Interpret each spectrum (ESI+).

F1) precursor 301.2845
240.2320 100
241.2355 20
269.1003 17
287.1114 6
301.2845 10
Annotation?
Ion C17H37N2O2+, likely [M+H]+ of C17H36N2O2; structure open. This scan alone may not settle the call. (p = 0.83). RT 4.4 min.
Peak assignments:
- 240.2320 C15H30NO+ (loss of C2H7NO)
- 301.2845 C17H37N2O2+ (precursor)
Structure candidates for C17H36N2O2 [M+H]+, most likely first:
- 25% lauramidopropyl dimethylamine oxide, CCCCCCCCCCCC(=O)NCCC[N+](C)(C)[O-]
- 75% something else

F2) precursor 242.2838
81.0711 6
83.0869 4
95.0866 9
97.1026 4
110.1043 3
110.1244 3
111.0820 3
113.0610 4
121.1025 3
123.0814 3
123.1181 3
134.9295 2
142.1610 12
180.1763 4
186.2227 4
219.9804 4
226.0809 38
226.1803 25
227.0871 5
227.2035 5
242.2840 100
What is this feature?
Ion formula probably C16H36N+. RT 4.4 min.

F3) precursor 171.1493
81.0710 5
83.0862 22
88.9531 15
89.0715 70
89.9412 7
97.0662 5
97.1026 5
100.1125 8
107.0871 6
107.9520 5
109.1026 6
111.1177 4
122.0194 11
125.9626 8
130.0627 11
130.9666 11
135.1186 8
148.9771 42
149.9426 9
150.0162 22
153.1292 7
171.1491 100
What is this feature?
Ion C9H19N2O+, likely [M+H]+ of C9H18N2O; structure open. RT 4.5 min.

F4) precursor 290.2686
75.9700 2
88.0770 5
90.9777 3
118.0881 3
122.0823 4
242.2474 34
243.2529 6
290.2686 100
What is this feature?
Ion formula probably C16H36NO3+. This scan alone may not settle the call. (p = 0.82). RT 4.5 min.
Peak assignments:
- 122.0823 C4H12NO3+
- 242.2474 C15H32NO+ (loss of CH4O2)
- 290.2686 C16H36NO3+ (precursor)

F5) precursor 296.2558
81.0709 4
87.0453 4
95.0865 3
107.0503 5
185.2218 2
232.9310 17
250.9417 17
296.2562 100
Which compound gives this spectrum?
Composition C16H35NNaO2+; not identified further. This ion alone may not settle the call. RT 4.5 min.

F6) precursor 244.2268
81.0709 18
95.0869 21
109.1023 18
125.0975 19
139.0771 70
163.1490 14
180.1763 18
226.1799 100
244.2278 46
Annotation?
Ion formula probably C14H30NO2+. RT 4.5 min.

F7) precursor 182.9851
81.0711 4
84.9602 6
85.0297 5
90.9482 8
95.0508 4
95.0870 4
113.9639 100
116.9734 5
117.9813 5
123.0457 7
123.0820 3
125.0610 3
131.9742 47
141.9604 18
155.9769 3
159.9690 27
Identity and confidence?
Likely inorganic or metal-containing ion. (p = 0.80). RT 4.5 min.

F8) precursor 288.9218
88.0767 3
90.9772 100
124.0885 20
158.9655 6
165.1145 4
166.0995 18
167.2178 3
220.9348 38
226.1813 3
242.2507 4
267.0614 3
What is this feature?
Likely inorganic or metal-containing ion. (p = 0.80). RT 4.5 min.

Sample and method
Listed for the study as a whole: Homo sapiens, environmental samples
Acquired on: Orbitrap (Q-Exactive)
Study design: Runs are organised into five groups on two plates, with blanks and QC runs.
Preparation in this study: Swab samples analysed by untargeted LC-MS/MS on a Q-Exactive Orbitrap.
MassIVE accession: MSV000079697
